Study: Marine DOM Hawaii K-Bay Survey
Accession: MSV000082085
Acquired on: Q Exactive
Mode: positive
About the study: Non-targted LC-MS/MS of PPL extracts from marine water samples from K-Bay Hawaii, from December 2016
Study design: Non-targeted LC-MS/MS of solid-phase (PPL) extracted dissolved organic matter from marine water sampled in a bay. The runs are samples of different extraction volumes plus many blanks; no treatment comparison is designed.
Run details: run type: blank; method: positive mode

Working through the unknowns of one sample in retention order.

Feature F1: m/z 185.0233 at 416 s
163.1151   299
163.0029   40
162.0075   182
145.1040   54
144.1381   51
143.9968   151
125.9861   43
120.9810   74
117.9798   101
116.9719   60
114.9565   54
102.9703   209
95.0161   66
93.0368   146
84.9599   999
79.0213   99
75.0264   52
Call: Reads as calcium adduct ion (CaC5H9N2O3+). A better scan would help confirm this.

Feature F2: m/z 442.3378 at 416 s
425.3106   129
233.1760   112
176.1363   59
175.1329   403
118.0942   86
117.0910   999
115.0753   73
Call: [M+NH4]+ of C21H44O8, probably PPG (7), CC(O)COC(C)COC(C)COC(C)COC(C)COC(C)COC(C)CO.
Chance of each structure for C21H44O8 [M+NH4]+: PPG (7), CC(O)COC(C)COC(C)COC(C)COC(C)COC(C)COC(C)CO: 0.75; CC(O)COCC(C)OCC(C)OCC(C)OCC(C)OCC(C)OCC(C)O: 0.04; other: 0.21
Assigned peaks: 115.0753: C6H11O2+; 117.0910: C6H13O2+; 175.1329: C9H19O3+; 233.1760: C12H25O4+; 425.3106: C21H45O8+ (NH3 lost)

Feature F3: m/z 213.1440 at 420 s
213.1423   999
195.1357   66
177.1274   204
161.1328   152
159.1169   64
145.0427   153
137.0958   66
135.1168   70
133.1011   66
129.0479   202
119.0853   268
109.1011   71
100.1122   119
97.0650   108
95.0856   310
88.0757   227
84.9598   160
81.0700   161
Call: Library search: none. No formula scored well. Low-mass fragments fit 100.1122 C6H14N+, 95.0856 C7H11+, 81.0700 C6H9+.

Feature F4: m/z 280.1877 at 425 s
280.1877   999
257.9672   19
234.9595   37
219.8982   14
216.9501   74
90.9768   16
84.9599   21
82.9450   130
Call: Tentative composition C14H27NNaO3+. Another ion of the same compound would help confirm this.

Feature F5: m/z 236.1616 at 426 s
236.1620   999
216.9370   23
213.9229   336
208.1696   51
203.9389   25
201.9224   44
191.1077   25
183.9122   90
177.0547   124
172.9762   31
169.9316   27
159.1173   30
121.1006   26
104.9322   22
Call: Likely inorganic or metal-containing ion. A better scan would help confirm this.

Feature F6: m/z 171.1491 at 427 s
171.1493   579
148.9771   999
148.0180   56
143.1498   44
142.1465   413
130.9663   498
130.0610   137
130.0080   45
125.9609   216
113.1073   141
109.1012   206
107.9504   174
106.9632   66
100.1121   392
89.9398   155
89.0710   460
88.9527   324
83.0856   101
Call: C9H19N2O+; most likely C9H18N2O as [M+H]+. No structure assigned. Some main peaks are unassigned, so the spectrum may be mixed.

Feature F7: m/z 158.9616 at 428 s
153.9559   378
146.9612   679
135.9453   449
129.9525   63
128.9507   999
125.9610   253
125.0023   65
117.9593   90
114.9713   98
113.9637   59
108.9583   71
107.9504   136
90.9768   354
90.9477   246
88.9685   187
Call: Likely inorganic or metal-containing ion.

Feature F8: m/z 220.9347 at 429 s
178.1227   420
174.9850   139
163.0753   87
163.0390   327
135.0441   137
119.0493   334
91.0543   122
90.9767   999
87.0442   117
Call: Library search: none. No formula scored well.

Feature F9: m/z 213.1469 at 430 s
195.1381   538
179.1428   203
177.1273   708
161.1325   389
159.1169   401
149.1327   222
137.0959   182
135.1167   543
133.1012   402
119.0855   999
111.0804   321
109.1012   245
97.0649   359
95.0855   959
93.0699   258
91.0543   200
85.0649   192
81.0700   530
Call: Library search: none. No formula scored well. Low-mass fragments fit 161.1325 C12H17+, 149.1327 C11H17+, 135.1167 C10H15+, 109.1012 C8H13+, 95.0855 C7H11+, 93.0699 C7H9+, 85.0649 C5H9O+, 81.0700 C6H9+.

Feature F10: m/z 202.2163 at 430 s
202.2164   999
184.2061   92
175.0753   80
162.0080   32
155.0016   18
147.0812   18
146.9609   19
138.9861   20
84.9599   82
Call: Tentative composition C12H28NO+.

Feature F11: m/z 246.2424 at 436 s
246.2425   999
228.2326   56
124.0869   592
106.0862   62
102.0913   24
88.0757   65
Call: Ion formula C14H32NO2+; adduct and structure open.

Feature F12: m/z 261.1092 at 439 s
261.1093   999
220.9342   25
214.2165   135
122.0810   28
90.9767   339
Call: Tentative composition C13H18NaO4+. A better scan would help confirm this.

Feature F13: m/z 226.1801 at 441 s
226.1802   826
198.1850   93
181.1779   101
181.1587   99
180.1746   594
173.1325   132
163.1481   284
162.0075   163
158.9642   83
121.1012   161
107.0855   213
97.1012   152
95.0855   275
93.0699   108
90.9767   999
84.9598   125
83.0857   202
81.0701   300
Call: Tentative composition C13H24NO2+.
Assigned peaks: 81.0701: C6H9+; 83.0857: C6H11+; 93.0699: C7H9+; 95.0855: C7H11+; 97.1012: C7H13+; 107.0855: C8H11+; 121.1012: C9H13+; 163.1481: C12H19+ (CH5NO2 lost); 173.1325: C13H17+ (2 H2O + NH3 lost); 180.1746: C12H22N+ (CH2O2 lost); 181.1587: C12H21O+ (CH3NO lost); 198.1850: C12H24NO+ (CO lost); 226.1802: C13H24NO2+ precursor

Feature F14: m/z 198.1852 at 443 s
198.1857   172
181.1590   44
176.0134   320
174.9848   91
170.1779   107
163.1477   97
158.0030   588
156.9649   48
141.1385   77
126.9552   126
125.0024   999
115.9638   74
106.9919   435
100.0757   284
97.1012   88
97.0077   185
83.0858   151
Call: Ion formula C12H24NO+; adduct and structure open. A better scan would help confirm this. Some main peaks are unassigned, so the spectrum may be mixed.

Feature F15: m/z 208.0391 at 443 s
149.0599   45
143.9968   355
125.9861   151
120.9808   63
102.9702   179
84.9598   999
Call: Reads as calcium adduct ion (CaC7H10N3O2+).
